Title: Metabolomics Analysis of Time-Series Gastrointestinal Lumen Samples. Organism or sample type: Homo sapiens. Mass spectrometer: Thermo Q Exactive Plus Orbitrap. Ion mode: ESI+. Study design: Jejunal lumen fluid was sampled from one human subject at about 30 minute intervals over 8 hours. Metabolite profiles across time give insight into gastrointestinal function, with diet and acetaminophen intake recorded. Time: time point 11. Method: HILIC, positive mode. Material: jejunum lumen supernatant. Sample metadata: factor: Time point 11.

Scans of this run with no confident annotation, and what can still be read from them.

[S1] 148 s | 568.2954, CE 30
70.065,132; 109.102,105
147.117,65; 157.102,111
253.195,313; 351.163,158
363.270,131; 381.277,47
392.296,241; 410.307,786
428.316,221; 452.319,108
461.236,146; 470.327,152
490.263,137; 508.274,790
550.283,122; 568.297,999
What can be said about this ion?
Ion C29H46NO8S+, likely [M+H]+ of C29H45NO8S; structure open. Class: Steroids and steroid derivatives. (p = 0.86).
Fragment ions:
m/z 70.065 C4H8N+
m/z 109.102 C8H13+
m/z 147.117 C11H15+
m/z 157.102 C12H13+
m/z 253.195 C19H25+
m/z 351.163 C19H27O4S+
m/z 363.270 C26H35O+
m/z 392.296 C27H38NO+
m/z 410.307 C27H40NO2+
m/z 428.316 C27H42NO3+
m/z 452.319 C26H46NO3S+
m/z 461.236 C26H37O5S+
m/z 470.327 C29H44NO4+
m/z 490.263 C27H40NO5S+
m/z 508.274 C27H42NO6S+
m/z 550.283 C29H44NO7S+
m/z 568.297 C29H46NO8S+ precursor

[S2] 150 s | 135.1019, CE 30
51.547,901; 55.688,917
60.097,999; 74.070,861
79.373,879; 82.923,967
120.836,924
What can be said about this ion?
Tentative composition C6H15O3+. Some main peaks are unassigned, so the spectrum may be mixed.

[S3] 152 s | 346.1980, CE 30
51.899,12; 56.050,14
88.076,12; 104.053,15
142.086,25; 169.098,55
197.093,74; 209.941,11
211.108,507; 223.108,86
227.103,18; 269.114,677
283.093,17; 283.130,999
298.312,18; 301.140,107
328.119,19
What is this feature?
Mass differences fit C2H7N to 301.140. Candidate ion formulas, none certain: C15H28N3O6+ (76% of fragment height). Top candidate: [M+H]+ of C15H27N3O6. Assuming C15H28N3O6+: main product ions: 301.140 C13H21N2O6+, 283.130 C13H19N2O5+, 269.114 C12H17N2O5+, 211.108 C10H15N2O3+, 197.093 C9H13N2O3+, 169.098 C8H13N2O2+. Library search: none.

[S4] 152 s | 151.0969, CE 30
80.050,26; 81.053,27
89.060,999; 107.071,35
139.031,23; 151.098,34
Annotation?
Ion C6H15O4+, likely [M+H]+ of C6H14O4; structure open. (p = 0.77).
Fragment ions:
m/z 89.060 C4H9O2+
m/z 151.098 C6H15O4+ precursor
Chance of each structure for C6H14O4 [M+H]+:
Triethylene glycol, OCCOCCOCCO 0.41
other 0.59

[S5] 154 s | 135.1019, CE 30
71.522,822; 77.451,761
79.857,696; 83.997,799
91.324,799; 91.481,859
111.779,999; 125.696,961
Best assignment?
Tentative composition C6H15O3+. This scan alone may not settle the call. Some main peaks are unassigned, so the spectrum may be mixed.

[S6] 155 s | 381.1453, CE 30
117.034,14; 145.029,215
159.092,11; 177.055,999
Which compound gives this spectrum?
Tentatively COc1cc(C=CC(=O)NC(Cc2c[nH]c3ccccc23)C(=O)O)ccc1O (C21H20N2O5, [M+H]+). (p = 0.50).
Fragment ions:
m/z 145.029 C9H5O2+
m/z 177.055 C10H9O3+
Chance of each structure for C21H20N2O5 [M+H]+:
COc1cc(C=CC(=O)NC(Cc2c[nH]c3ccccc23)C(=O)O)ccc1O 0.50
COc1cc(C=CC(=O)OC(=O)C(N)Cc2c[nH]c3ccccc23)ccc1O (in silico) 0.04
other 0.46

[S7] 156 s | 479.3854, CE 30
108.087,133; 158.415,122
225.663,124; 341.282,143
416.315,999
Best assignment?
Tentative composition C28H51N2O4+. This scan alone may not settle the call.

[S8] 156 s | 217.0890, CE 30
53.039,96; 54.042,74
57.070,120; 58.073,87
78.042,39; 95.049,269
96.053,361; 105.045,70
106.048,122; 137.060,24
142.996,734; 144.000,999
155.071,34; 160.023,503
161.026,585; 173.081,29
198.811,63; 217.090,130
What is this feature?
Reads as magnesium adduct ion (MgC4H16N3O4Na+). (p = 0.55)
